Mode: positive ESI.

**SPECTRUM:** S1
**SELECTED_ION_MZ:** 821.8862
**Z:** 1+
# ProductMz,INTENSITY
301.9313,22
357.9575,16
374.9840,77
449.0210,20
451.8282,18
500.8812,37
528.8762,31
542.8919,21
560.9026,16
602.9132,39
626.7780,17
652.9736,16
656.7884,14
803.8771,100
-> The ion is C32H24Br3KN3O6+. RT = 3.6 min Energy setting: 35.

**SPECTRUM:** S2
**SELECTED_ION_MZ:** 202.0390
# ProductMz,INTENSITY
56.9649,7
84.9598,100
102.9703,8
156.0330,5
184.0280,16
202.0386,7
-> Likely calcium adduct ion: CaC6H12NO4+. RT = 3.5 min Energy setting: 35.

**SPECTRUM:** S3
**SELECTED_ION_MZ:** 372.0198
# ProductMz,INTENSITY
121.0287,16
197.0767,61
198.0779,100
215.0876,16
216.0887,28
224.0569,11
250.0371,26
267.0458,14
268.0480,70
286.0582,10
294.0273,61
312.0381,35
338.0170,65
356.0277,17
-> No confident formula. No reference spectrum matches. RT = 3.4 min Energy setting: 35.

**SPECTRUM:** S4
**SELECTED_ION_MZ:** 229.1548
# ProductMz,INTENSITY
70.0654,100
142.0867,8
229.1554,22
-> Tentatively Pro-ile, CCC(C)C(NC(=O)C1CCCN1)C(=O)O or a related isomer (C11H20N2O3, [M+H]+). RT = 3.3 min Energy setting: 35.
Peaks:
70.0654 C4H8N+ loss of C7H13NO3
142.0867 C7H12NO2+ loss of C4H9NO
229.1554 C11H21N2O3+ precursor
Chance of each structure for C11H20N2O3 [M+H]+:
Pro-ile, CCC(C)C(NC(=O)C1CCCN1)C(=O)O: 0.44
none of these: 0.56

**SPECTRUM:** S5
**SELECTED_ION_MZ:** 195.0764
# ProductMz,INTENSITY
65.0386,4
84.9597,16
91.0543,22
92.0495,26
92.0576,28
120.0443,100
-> Likely 4-Aminohippuric acid, Nc1ccc(C(=O)NCC(=O)O)cc1 (C9H10N2O3, [M+H]+). RT = 3.7 min Energy setting: 35.
Peaks:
65.0386 C5H5+ loss of C4H6N2O3
91.0543 C7H7+ loss of C2H4N2O3
92.0495 C6H6N+ from *c1ccc(N)cc1
120.0443 C7H6NO+ from *C(=O)c1ccc(N)cc1
Chance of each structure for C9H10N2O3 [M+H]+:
4-Aminohippuric acid, Nc1ccc(C(=O)NCC(=O)O)cc1: 0.75
2-Aminohippuric acid, Nc1ccccc1C(=O)NCC(=O)O: 0.06
none of these: 0.19

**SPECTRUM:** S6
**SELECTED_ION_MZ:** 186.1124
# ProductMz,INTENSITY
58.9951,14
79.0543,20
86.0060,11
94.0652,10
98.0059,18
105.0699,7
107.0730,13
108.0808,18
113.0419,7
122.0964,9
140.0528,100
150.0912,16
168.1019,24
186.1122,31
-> Ion formula probably C9H16NO3+. The spectrum may be mixed. RT = 3.4 min Energy setting: 35.

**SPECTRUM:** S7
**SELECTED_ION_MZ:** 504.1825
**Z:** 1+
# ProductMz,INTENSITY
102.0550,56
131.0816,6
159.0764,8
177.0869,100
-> Tentative formulas, best first: C20H30N3O12+ (score 0.62, explains 100%). The first would be C20H29N3O12 as [M+H]+. Assuming C20H30N3O12+: main product ions: 177.0869 C6H13N2O4+, 159.0764 C6H11N2O3+, 131.0816 C5H11N2O2+, 102.0550 C4H8NO2+. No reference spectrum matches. RT = 3.3 min Energy setting: 35.

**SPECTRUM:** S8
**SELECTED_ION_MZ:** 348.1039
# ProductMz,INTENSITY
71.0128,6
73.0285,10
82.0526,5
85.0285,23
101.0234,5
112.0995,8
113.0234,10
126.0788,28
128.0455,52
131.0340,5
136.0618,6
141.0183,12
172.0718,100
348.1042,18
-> [M+H]+ of C12H17N3O9; probably Cc1ncc([N+](=O)[O-])n1CCOC1OC(C(=O)O)C(O)C(O)C1O or a near isomer. RT = 3.6 min Energy setting: 35.
Peaks:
71.0128 C3H3O2+
73.0285 C3H5O2+
85.0285 C4H5O2+
101.0234 C4H5O3+
113.0234 C5H5O3+
128.0455 C4H6N3O2+
131.0340 C5H7O4+
141.0183 C6H5O4+
172.0718 C6H10N3O3+ loss of C6H8O6
348.1042 C12H18N3O9+ precursor
Chance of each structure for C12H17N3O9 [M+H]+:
Cc1ncc([N+](=O)[O-])n1CCOC1OC(C(=O)O)C(O)C(O)C1O: 0.78
none of these: 0.22

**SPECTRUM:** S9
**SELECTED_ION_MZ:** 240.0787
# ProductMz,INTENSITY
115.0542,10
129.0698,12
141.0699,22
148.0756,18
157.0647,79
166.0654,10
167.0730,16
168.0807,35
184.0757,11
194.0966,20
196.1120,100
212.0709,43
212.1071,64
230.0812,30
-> Ion formula probably C12H15ClNO2+. This scan alone may not settle the call. RT = 3.6 min Energy setting: 35.

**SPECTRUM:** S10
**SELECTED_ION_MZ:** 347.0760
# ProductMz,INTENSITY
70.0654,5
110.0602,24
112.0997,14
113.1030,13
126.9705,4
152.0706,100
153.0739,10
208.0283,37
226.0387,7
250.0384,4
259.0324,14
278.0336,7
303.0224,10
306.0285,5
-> Small ions: 152.0706 C8H10NO2+, 110.0602 C6H8NO+. No confident formula. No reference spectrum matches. RT = 3.3 min Energy setting: 35.

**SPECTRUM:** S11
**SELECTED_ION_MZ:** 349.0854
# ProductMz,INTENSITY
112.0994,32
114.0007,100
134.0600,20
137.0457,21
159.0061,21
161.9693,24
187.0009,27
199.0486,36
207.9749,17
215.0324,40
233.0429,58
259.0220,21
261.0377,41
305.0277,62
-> Ion formula probably C16H17N2O5S+. The call may need more than this one scan. The spectrum may be mixed. RT = 3.6 min Energy setting: 35.

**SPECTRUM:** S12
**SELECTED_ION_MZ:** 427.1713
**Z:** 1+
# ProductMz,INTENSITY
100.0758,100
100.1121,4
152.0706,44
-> Tentative formulas, best first: C19H27N2O9+ (score 0.82, explains 91%). The first would be C19H26N2O9 as [M+H]+. Assuming C19H27N2O9+: fragments: 152.0706 C8H10NO2+, 100.1121 C6H14N+, 100.0758 C5H10NO+. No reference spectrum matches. RT = 3.3 min Energy setting: 35.

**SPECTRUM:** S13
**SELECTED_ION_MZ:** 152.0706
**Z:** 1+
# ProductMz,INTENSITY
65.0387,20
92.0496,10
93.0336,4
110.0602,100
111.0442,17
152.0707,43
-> [M+H]+ of C8H9NO2; best candidate, uncertain: Acetaminophen, CC(=O)Nc1ccc(O)cc1. RT = 4.0 min Energy setting: 35.
Peaks:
65.0387 C5H5+ loss of C3H5NO2
92.0496 C6H6N+ loss of C2H4O2
93.0336 C6H5O+ loss of C2H5NO
110.0602 C6H8NO+ loss of C2H2O
111.0442 C6H7O2+ loss of C2H3N
152.0707 C8H10NO2+ precursor
Chance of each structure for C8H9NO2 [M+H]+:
Acetaminophen, CC(=O)Nc1ccc(O)cc1: 0.59
none of these: 0.41

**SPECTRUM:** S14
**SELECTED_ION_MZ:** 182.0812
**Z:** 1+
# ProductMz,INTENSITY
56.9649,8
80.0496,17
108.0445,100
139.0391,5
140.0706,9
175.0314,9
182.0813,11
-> C9H12NO3+; most likely C9H11NO3 as [M+H]+. No structure assigned. This scan alone may not settle the call. RT = 4.2 min Energy setting: 35.
Peaks:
80.0496 C5H6N+ loss of C4H6O3
108.0445 C6H6NO+ loss of C3H6O2
139.0391 C7H7O3+ loss of C2H5N
140.0706 C7H10NO2+ loss of C2H2O
182.0813 C9H12NO3+ precursor
Chance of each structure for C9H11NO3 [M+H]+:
N-(3-hydroxy-4-methoxyphenyl)acetamide, COc1ccc(NC(C)=O)cc1O: 0.15
N-(4-hydroxy-3-methoxyphenyl)acetamide, COc1cc(NC(C)=O)ccc1O: 0.09
none of these: 0.76

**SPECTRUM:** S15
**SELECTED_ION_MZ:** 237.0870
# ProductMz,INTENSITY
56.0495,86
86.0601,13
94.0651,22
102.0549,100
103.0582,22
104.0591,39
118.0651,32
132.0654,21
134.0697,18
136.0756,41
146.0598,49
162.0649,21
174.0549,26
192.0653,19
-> Likely Formylkynurenine, NC(CC(=O)c1ccccc1NC=O)C(=O)O (C11H12N2O4, [M+H]+). The spectrum may be mixed. RT = 3.4 min Energy setting: 35.
Peaks:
56.0495 C3H6N+ loss of C8H7NO4
86.0601 C4H8NO+ loss of C7H5NO3
94.0651 C6H8N+ loss of C5H5NO4
102.0549 C4H8NO2+ loss of C7H5NO2
118.0651 C8H8N+ loss of C3H5NO4
132.0654 C5H10NO3+ loss of C6H3NO
136.0756 C8H10NO+ loss of C3H3NO3
146.0598 C9H8NO+ loss of C2H5NO3
174.0549 C10H8NO2+ loss of CH5NO2
192.0653 C10H10NO3+ loss of CH3NO
Chance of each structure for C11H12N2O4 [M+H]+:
Formylkynurenine, NC(CC(=O)c1ccccc1NC=O)C(=O)O: 0.84
4-(2-aminophenyl)-2-formamido-4-oxobutanoic acid, Nc1ccccc1C(=O)CC(NC=O)C(=O)O: 0.07
none of these: 0.09

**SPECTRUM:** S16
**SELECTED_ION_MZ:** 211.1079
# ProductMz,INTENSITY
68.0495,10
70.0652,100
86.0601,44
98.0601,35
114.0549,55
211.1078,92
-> Tentatively Cyclic-Pro-hyp, O=C1C2CC(O)CN2C(=O)C2CCCN12 or a related isomer (C10H14N2O3, [M+H]+). RT = 3.5 min Energy setting: 35.
Peaks:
68.0495 C4H6N+ loss of C6H9NO3
70.0652 C4H8N+ loss of C6H7NO3
86.0601 C4H8NO+ loss of C6H7NO2
98.0601 C5H8NO+ loss of C5H7NO2
114.0549 C5H8NO2+ loss of C5H7NO
211.1078 C10H15N2O3+ precursor
Chance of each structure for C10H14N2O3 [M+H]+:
Cyclic-Pro-hyp, O=C1C2CC(O)CN2C(=O)C2CCCN12: 0.59
none of these: 0.41

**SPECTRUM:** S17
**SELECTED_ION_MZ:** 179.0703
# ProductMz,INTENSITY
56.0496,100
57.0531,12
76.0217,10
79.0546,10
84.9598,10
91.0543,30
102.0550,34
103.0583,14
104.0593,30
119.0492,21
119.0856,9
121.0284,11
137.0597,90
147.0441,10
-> C10H11O3+; most likely C10H10O3 as [M+H]+. No structure assigned. Some main peaks are unassigned, so the spectrum may be mixed. The spectrum may be mixed. RT = 3.6 min Energy setting: 35.

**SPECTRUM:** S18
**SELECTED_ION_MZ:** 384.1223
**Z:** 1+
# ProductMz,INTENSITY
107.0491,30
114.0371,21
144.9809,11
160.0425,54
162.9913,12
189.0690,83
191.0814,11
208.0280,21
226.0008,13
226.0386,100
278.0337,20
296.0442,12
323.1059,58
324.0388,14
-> Ion formula probably C16H22N3O6S+. This ion alone may not settle the call. RT = 3.3 min Energy setting: 35.
Peaks:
107.0491 C7H7O+
114.0371 C5H8NS+
144.9809 CH5O6S+
160.0425 C6H10NO2S+
191.0814 C10H11N2O2+ loss of C6H11NO4S
208.0280 C6H10NO5S+ loss of C10H12N2O
226.0386 C6H12NO6S+ loss of C10H10N2
323.1059 C15H19N2O4S+ loss of CH3NO2

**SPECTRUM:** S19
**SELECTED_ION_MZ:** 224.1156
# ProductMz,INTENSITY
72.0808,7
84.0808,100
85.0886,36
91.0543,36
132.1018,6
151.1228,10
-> Small ions: 151.1228 C9H15N2+, 132.1018 C6H14NO2+, 91.0543 C7H7+, 84.0808 C5H10N+, 72.0808 C4H10N+. No confident formula. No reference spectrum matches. RT = 3.9 min Energy setting: 35.

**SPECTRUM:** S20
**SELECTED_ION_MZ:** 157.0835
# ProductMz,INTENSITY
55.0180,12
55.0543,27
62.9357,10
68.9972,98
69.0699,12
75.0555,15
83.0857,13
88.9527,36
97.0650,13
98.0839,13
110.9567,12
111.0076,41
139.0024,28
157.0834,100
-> No confident formula. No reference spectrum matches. RT = 4.0 min Energy setting: 35.

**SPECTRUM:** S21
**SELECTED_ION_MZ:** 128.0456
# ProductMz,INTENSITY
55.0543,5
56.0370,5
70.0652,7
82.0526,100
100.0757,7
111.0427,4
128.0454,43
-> The ion is C4H6N3O2+. May be an in-source fragment. RT = 3.7 min Energy setting: 35.

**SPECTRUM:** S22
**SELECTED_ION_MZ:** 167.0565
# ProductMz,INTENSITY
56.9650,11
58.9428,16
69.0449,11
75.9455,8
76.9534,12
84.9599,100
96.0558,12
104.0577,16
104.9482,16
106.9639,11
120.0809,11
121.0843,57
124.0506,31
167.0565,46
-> Ion formula probably C6H7N4O2+. Some main peaks are unassigned, so the spectrum may be mixed. RT = 3.5 min Energy setting: 35.

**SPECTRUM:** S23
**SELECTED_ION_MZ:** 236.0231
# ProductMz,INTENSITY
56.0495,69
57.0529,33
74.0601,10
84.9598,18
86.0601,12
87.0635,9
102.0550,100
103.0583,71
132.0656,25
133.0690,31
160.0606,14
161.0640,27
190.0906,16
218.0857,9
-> Small ions: 160.0606 C6H10NO4+, 132.0656 C5H10NO3+, 102.0550 C4H8NO2+, 86.0601 C4H8NO+, 74.0601 C3H8NO+, 56.0495 C3H6N+. No confident formula. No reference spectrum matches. The spectrum may be mixed. RT = 4.1 min Energy setting: 35.

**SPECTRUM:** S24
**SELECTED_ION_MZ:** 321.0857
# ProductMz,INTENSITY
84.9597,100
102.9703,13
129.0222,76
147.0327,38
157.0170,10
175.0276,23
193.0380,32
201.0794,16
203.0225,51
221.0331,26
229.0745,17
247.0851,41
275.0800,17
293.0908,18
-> Likely calcium adduct ion: CaC11H21O8+. RT = 3.9 min Energy setting: 35.

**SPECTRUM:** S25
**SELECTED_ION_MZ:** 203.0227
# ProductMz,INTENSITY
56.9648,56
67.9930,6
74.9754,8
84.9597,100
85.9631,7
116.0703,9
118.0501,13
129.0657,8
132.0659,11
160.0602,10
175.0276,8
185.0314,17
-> Neutral losses: C6H10O4 to 56.9648. No confident formula. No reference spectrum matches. RT = 3.5 min Energy setting: 35.

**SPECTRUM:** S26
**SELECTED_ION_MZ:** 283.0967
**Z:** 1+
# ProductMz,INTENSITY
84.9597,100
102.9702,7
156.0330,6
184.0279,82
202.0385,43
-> Likely calcium adduct ion: CaC11H19N2O4+. RT = 3.5 min Energy setting: 35.

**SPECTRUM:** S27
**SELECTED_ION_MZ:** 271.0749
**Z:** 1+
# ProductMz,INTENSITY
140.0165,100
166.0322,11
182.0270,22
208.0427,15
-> Likely 3-(Cystein-S-yl)paracetamol, CC(=O)Nc1ccc(O)c(SCC(N)C(=O)O)c1 (C11H14N2O4S, [M+H]+). Likely class: Carboxylic acids and derivatives. RT = 3.7 min Energy setting: 35.
Peaks:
140.0165 C6H6NOS+ loss of C5H9NO3
166.0322 C8H8NOS+ loss of C3H7NO3
182.0270 C8H8NO2S+ from *Sc1cc(NC(C)=O)ccc1O
208.0427 C10H10NO2S+ loss of CH5NO2
Chance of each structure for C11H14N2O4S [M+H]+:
3-(Cystein-S-yl)paracetamol, CC(=O)Nc1ccc(O)c(SCC(N)C(=O)O)c1: 0.75
CC(=O)Nc1ccc(O)cc1SCC(N)C(=O)O: 0.04
none of these: 0.21

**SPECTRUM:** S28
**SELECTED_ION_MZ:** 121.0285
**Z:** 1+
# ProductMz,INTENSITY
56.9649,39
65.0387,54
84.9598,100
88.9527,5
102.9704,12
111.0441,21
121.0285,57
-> The ion is C7H5O2+. May be an in-source fragment. Some main peaks are unassigned, so the spectrum may be mixed. RT = 4.1 min Energy setting: 35.

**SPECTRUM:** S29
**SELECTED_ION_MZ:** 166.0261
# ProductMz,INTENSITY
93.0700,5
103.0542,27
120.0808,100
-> No confident formula. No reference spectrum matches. RT = 3.8 min Energy setting: 35.

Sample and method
MS platform: Thermo Orbitrap ID-X tribrid
This injection: run type: pooled QC; material: Blood (plasma); chromatography: Reversed phase; Thermo Accucore C18 (100 2.1mm, 2.6um)
Dataset: Metabolomics of COVID patients
Accession: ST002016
